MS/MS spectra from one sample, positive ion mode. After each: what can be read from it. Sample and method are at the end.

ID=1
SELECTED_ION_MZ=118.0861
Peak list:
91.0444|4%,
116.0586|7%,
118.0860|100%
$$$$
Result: Tentative composition C5H12NO2+. This scan alone may not settle the call. RT = 13.0 min

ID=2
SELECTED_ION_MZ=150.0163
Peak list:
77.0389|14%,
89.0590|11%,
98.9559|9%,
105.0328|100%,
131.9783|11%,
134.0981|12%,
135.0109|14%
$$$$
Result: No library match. Formula: undetermined. RT = 12.5 min

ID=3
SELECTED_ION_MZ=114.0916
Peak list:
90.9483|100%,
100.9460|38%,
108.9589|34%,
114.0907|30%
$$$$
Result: Tentative composition C6H12NO+. This scan alone may not settle the call. Much of the strong signal is not assigned to this ion. RT = 12.3 min

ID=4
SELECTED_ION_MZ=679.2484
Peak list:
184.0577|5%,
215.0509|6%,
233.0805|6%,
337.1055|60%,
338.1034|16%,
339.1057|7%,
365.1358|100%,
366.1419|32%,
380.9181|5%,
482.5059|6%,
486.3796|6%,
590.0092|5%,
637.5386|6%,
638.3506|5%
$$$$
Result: Tentative composition C35H35N8O5S+. This scan alone may not settle the call. RT = 12.7 min.
Structure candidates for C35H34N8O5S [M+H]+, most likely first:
[C-]#[N+]C(=Cc1cc2c(s1)-c1ccc(N(C)CCOC(=O)NCc3ccc(COc4nc(N)nc5nc[nH]c45)cc3)cc1C2(C)C)C(=O)OC, p=0.19
COC(=O)C(C#N)=Cc1cc2c(s1)-c1ccc(N(C)CCOC(=O)NCc3ccc(COc4nc(N)nc5nc[nH]c45)cc3)cc1C2(C)C, p=0.07
other, p=0.74

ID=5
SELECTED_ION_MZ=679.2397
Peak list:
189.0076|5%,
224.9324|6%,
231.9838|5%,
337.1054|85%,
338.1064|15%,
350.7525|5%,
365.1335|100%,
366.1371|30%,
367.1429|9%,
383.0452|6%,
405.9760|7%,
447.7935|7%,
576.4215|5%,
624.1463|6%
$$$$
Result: Tentative composition C35H35N8O5S+. This scan alone may not settle the call. RT = 12.6 min.
Peaks:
189.0076 C4H5N4O3S+
Structure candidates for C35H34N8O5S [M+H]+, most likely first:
[C-]#[N+]C(=Cc1cc2c(s1)-c1ccc(N(C)CCOC(=O)NCc3ccc(COc4nc(N)nc5nc[nH]c45)cc3)cc1C2(C)C)C(=O)OC, p=0.21
COC(=O)C(C#N)=Cc1cc2c(s1)-c1ccc(N(C)CCOC(=O)NCc3ccc(COc4nc(N)nc5nc[nH]c45)cc3)cc1C2(C)C, p=0.10
other, p=0.69

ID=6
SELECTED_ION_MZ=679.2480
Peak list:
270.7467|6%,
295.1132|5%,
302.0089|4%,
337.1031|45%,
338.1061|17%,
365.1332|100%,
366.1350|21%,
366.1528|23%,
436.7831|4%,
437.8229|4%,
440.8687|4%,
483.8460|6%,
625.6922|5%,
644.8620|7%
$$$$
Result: Tentative composition C35H35N8O5S+. This scan alone may not settle the call. RT = 12.4 min.
Structure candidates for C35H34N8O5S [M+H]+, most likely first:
[C-]#[N+]C(=Cc1cc2c(s1)-c1ccc(N(C)CCOC(=O)NCc3ccc(COc4nc(N)nc5nc[nH]c45)cc3)cc1C2(C)C)C(=O)OC, p=0.13
COC(=O)C(C#N)=Cc1cc2c(s1)-c1ccc(N(C)CCOC(=O)NCc3ccc(COc4nc(N)nc5nc[nH]c45)cc3)cc1C2(C)C, p=0.08
other, p=0.79

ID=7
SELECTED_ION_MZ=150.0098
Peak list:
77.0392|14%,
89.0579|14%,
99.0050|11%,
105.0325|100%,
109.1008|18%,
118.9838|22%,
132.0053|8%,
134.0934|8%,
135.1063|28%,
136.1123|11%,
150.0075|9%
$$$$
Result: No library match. Formula: undetermined. RT = 12.7 min

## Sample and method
Organism: Homo sapiens
Acquired on: maXis
Material: feces
Title: Danone fermentation study
Tags: fecal, fermentation, fermented foods
